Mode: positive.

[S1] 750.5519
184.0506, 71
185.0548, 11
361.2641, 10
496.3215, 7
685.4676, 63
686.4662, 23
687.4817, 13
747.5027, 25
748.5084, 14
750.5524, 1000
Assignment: Tentative composition C41H77NNaO9+. This ion alone may not settle the call. It comes off at 554 s.

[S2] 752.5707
257.2103, 760 [C15H29O3+]
274.2379, 471 [C15H32NO3+]
275.2245, 311 [C18H29NO+•]
280.2490, 1000
281.2522, 240
376.3124, 283 [C28H40+•]
394.3239, 217 [C28H42O+•]
554.4912, 663
555.4957, 261
572.5021, 384 [C37H66NO3+]
Assignment: Tentative composition C43H78NO9+. This ion alone may not settle the call. It comes off at 560 s.

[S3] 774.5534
184.0509, 138 [C12H8O2+•]
185.0539, 9
346.2622, 22
612.4961, 15 [C37H67NNaO4+]
613.4989, 8
772.6231, 11
774.5533, 1000 [C43H77NNaO9+ (precursor)]
Assignment: Likely the lipid HexCer 37:4;O3 (C43H77NO9, [M+Na]+). A better scan would help confirm this. It comes off at 561 s.

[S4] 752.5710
257.2102, 702 [C15H29O3+]
274.2377, 395 [C15H32NO3+]
275.2226, 255 [C15H31O4+]
280.2491, 1000
281.2515, 183
376.3121, 213 [C28H40+•]
536.4808, 176
554.4904, 483
555.4973, 288 [C34H67O5+]
572.5029, 283 [C37H66NO3+]
Assignment: Tentative composition C43H78NO9+. This ion alone may not settle the call. It comes off at 562 s.

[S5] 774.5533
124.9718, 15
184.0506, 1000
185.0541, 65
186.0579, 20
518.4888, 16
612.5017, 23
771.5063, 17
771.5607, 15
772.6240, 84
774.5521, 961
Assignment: Tentative composition C43H77NNaO9+. A better scan would help confirm this. It comes off at 562 s.

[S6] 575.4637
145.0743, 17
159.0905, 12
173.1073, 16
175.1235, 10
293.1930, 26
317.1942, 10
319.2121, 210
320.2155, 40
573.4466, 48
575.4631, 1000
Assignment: Small ions: 173.1073 C11H13N2+. Tentative formulas, best first: C31H63N2O7+ 0.17. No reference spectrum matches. It comes off at 563 s.

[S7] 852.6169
85.0661, 79
184.0502, 348
415.3168, 80
428.3075, 69
632.5291, 81
665.5873, 105 [C45H77O3+]
667.6028, 1000 [C45H79O3+]
668.6096, 533 [C41H83NO3P+]
669.6148, 105
687.4888, 66
Assignment: Tentative composition C48H87NO9P+. It comes off at 564 s.

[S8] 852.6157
113.1013, 75
184.0497, 479
428.3096, 114
632.5325, 156
665.5826, 122 [C38H82O6P+]
666.5930, 83 [C41H81NO3P+]
667.6051, 1000
668.6051, 552
669.6054, 120 [C44H79NO3+•]
687.4813, 78
Assignment: Tentative composition C48H87NO9P+. It comes off at 566 s.

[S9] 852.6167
85.0651, 64 [C5H9O+]
184.0515, 322
415.3145, 68
428.3092, 77
632.5329, 124
665.5854, 105
666.5947, 62 [C41H81NO3P+]
667.6030, 1000 [C45H79O3+]
668.6092, 432
669.6075, 124
Assignment: Tentative composition C48H87NO9P+. It comes off at 569 s.

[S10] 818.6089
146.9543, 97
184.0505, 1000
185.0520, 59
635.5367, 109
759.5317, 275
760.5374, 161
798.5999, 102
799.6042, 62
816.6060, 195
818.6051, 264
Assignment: Precursor loses HF to 798.5999, C3H9N to 759.5317. Formula: undetermined. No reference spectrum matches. It comes off at 569 s.

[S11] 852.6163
85.0657, 76 [C5H9O+]
184.0504, 340
428.3093, 78
631.5336, 63
632.5327, 85
665.5848, 126
666.5942, 65 [C41H81NO3P+]
667.6030, 1000 [C45H79O3+]
668.6072, 426
669.6068, 92
Assignment: Tentative composition C48H87NO9P+. It comes off at 571 s.

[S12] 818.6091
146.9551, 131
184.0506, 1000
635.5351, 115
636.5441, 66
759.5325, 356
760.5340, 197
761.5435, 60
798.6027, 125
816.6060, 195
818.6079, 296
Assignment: Precursor loses HF to 798.6027, C3H9N to 759.5325. Formula: undetermined. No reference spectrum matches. It comes off at 571 s.

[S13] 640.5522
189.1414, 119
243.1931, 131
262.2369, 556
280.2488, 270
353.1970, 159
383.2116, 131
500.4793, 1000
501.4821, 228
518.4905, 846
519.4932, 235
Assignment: Formula: undetermined. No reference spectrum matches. It comes off at 572 s.

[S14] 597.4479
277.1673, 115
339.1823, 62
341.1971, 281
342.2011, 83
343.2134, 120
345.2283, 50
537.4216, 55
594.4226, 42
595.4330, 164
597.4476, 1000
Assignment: Tentative formulas, best first: C33H61N2O7+ 0.78. The first would be C33H60N2O7 as [M+H]+. Under C33H61N2O7+: assigned ions: 345.2283 C18H33O6+, 341.1971 C18H29O6+. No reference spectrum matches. It comes off at 582 s.

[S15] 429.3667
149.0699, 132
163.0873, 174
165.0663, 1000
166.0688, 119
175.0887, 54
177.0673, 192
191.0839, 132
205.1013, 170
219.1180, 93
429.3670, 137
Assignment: Formula: undetermined. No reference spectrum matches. It comes off at 590 s.

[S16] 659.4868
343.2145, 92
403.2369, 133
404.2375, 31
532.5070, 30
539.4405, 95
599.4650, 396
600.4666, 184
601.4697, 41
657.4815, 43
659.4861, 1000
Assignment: Tentative composition C38H68NaO7+. It comes off at 592 s.

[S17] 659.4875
343.2133, 108
344.2165, 33
403.2380, 168
404.2441, 40
539.4424, 120 [C34H60NaO3+]
540.4463, 38
599.4645, 474 [C36H64NaO5+ (loss of C2H4O2)]
600.4684, 215
601.4726, 34
659.4869, 1000 [C38H68NaO7+ (precursor)]
Assignment: Tentative composition C38H68NaO7+. It comes off at 593 s.

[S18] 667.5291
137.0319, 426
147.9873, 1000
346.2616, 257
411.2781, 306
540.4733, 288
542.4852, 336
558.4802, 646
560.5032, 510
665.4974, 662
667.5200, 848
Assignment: Formula: undetermined. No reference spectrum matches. It comes off at 595 s.

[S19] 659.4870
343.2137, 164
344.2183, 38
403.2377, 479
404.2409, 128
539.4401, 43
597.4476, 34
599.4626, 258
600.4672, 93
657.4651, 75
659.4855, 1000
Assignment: Tentative composition C38H68NaO7+. It comes off at 596 s.

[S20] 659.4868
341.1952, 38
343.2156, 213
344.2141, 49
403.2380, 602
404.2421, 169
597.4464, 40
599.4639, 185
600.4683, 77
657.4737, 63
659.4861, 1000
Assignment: Tentative composition C38H68NaO7+. It comes off at 598 s.

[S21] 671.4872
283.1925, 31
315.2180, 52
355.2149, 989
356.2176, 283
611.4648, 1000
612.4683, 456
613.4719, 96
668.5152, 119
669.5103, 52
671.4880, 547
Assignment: [M+Na]+ of C39H68O7; a weak lead is Uvaricin, CCCCCCCCCCC(OC(C)=O)C1CCC(C2CCC(C(O)CCCCCCCCCCCCC3=CC(C)OC3=O)O2)O1 or something close to it. It comes off at 599 s.

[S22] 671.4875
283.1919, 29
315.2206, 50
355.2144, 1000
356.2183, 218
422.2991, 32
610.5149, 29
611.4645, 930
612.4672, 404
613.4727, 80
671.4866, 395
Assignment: Tentative composition C39H68NaO7+. It comes off at 601 s.

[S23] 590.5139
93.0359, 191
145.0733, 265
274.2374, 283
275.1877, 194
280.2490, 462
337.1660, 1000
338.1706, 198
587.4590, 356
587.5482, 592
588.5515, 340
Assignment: Formula: undetermined. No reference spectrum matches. It comes off at 604 s.

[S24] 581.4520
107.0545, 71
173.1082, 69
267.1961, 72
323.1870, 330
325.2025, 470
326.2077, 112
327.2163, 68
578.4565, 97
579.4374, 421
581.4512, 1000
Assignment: Formula: undetermined. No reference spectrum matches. It comes off at 606 s.

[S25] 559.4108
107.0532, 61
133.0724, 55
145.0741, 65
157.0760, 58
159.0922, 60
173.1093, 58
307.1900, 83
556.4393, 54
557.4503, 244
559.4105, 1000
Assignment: Small ions: 157.0760 C10H9N2+. Formula: undetermined. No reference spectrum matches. It comes off at 608 s.

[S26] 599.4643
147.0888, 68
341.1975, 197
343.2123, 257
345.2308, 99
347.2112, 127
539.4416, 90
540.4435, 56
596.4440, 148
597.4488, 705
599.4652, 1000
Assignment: Precursor loses C2H4O2 to 539.4416. Tentative formulas, best first: C33H63N2O7+ 0.11. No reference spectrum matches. It comes off at 610 s.

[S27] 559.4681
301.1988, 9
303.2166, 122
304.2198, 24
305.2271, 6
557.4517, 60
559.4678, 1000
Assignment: Tentative formulas, best first: C31H63N2O6+ 0.12. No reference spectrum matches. It comes off at 616 s.

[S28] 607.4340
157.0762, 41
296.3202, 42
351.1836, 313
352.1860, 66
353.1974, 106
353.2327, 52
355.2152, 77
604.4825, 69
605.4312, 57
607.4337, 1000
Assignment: Small ions: 157.0762 C10H9N2+. Formula: undetermined. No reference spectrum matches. It comes off at 623 s.

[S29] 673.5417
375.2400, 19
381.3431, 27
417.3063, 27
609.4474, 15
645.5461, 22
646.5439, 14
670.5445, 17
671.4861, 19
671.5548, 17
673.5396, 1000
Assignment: Tentative composition C42H73O6+. A better scan would help confirm this. It comes off at 628 s.

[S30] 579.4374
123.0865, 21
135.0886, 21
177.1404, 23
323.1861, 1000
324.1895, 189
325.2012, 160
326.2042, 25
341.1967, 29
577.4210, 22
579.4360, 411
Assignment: Tentative formulas, best first: C33H59N2O6+ 0.22. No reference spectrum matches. It comes off at 632 s.

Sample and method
Source: Sarcophyton glaucum
MS platform: maXis
Study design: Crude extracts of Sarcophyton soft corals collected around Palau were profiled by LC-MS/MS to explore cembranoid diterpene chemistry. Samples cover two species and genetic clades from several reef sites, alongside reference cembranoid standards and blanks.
Strain: S. glaucum clade F
Latitude and longitude as deposited: 7.70 N, 134.56 E
Material: soft coral crude extract
Method: C18 reverse phase, ESI positive, maXis
Extract: dichloromethane-methanol (1:1)
Study: Sarcophyton coral samples from Palau
MassIVE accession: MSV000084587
